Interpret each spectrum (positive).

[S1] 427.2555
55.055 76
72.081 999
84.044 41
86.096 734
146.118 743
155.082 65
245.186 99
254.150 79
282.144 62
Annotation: C20H35N4O6+; most likely C20H34N4O6 as [M+H]+. No structure assigned. It comes off at 4.9 min.
Chance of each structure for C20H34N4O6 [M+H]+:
COC(=O)C(CC(C)C)NC(=O)C(NC(=O)C(C)NC(=O)C1CCC(=O)N1)C(C)C (in silico) 12%
none of these 88%
Peaks:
55.055 C4H7+
72.081 C4H10N+
84.044 C4H6NO+
86.096 C5H12N+
146.118 C7H16NO2+
155.082 C7H11N2O2+
245.186 C12H25N2O3+ (C8H10N2O3 lost)
254.150 C12H20N3O3+ (C8H15NO3 lost)
282.144 C13H20N3O4+ (C7H15NO2 lost)

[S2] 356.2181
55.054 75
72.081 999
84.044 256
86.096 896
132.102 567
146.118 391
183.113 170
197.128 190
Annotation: Ion formula probably C17H30N3O5+. It comes off at 4.9 min.
Peaks:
55.054 C4H7+
72.081 C4H10N+
84.044 C4H6NO+
86.096 C5H12N+
132.102 C6H14NO2+
146.118 C7H16NO2+
183.113 C9H15N2O2+ (C8H15NO3 lost)
197.128 C10H17N2O2+ (C7H13NO3 lost)

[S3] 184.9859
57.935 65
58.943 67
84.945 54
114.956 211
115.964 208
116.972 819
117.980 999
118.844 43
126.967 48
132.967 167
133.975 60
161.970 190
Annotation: Likely inorganic or metal-containing ion. It comes off at 4.9 min.

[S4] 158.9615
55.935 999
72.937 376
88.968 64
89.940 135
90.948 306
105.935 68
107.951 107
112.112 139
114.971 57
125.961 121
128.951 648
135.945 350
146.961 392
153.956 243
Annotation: Likely inorganic or metal-containing ion. It comes off at 5.0 min.

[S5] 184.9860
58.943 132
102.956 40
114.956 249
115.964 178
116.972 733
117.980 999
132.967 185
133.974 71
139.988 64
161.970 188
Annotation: Likely inorganic or metal-containing ion. It comes off at 5.1 min.

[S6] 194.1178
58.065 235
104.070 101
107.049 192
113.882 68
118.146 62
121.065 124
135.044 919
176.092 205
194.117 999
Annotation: [M]+ of C11H16NO2; best candidate, uncertain: (4-carboxyphenyl)methyl-trimethylazanium, C[N+](C)(C)Cc1ccc(C(=O)O)cc1. It comes off at 5.3 min.
Chance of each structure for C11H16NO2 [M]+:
(4-carboxyphenyl)methyl-trimethylazanium, C[N+](C)(C)Cc1ccc(C(=O)O)cc1 55%
(3-carboxyphenyl)methyl-trimethylazanium, C[N+](C)(C)Cc1cccc(C(=O)O)c1 6%
none of these 39%
Peaks:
58.065 C3H8N+ (C8H8O2 lost)
104.070 C4H10NO2+ (C7H6 lost)
107.049 C7H7O+ (C4H9NO lost)
121.065 C8H9O+ (C3H7NO lost)
135.044 C8H7O2+ (C3H9N lost)
194.117 C11H16NO2+ (precursor)

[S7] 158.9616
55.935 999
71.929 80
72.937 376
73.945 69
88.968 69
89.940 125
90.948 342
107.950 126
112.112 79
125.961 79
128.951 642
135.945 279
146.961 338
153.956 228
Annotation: Likely inorganic or metal-containing ion. It comes off at 5.2 min.

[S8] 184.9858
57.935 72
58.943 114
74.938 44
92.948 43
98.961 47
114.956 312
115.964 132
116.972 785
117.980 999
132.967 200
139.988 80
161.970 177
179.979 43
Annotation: Likely inorganic or metal-containing ion. It comes off at 5.3 min.

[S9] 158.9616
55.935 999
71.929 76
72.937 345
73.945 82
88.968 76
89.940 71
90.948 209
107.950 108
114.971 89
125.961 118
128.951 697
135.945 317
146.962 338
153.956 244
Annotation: Likely inorganic or metal-containing ion. It comes off at 5.1 min.

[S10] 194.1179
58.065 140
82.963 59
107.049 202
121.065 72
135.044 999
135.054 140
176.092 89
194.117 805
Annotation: [M]+ of C11H16NO2; best candidate, uncertain: (4-carboxyphenyl)methyl-trimethylazanium, C[N+](C)(C)Cc1ccc(C(=O)O)cc1. It comes off at 5.3 min.
Chance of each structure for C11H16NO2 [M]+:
(4-carboxyphenyl)methyl-trimethylazanium, C[N+](C)(C)Cc1ccc(C(=O)O)cc1 56%
(3-carboxyphenyl)methyl-trimethylazanium, C[N+](C)(C)Cc1cccc(C(=O)O)c1 6%
none of these 38%
Peaks:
58.065 C3H8N+ (C8H8O2 lost)
107.049 C7H7O+ (C4H9NO lost)
121.065 C8H9O+ (C3H7NO lost)
135.044 C8H7O2+ (C3H9N lost)
194.117 C11H16NO2+ (precursor)

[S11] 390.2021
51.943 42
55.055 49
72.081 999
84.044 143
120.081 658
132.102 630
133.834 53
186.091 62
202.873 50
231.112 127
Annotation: C20H28N3O5+; most likely C20H27N3O5 as [M+H]+. No structure assigned. It comes off at 5.0 min.
Chance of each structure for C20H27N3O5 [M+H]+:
COC(=O)C(NC(=O)C(Cc1ccccc1)NC(=O)C1CCC(=O)N1)C(C)C (in silico) 12%
none of these 88%
Peaks:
55.055 C4H7+
72.081 C4H10N+
84.044 C4H6NO+
120.081 C8H10N+
132.102 C6H14NO2+
186.091 C12H12NO+
231.112 C13H15N2O2+ (C7H13NO3 lost)

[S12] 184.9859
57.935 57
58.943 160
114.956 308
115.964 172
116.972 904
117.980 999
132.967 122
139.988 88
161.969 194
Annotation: Likely inorganic or metal-containing ion. It comes off at 5.3 min.

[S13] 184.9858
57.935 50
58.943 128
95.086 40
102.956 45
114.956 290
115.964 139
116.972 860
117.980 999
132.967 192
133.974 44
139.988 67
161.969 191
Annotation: Likely inorganic or metal-containing ion. It comes off at 5.2 min.

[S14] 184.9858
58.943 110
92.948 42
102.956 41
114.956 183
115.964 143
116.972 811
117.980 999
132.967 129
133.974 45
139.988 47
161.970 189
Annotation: Likely inorganic or metal-containing ion. It comes off at 5.1 min.

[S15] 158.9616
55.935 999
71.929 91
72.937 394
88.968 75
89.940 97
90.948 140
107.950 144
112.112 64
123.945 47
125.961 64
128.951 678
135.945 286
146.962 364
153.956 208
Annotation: Likely inorganic or metal-containing ion. It comes off at 4.9 min.

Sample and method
Species: Homo sapiens
Mass spectrometer: Q Exactive
Clinical group: cystic fibrosis
Treatment: before Trikafta
Study: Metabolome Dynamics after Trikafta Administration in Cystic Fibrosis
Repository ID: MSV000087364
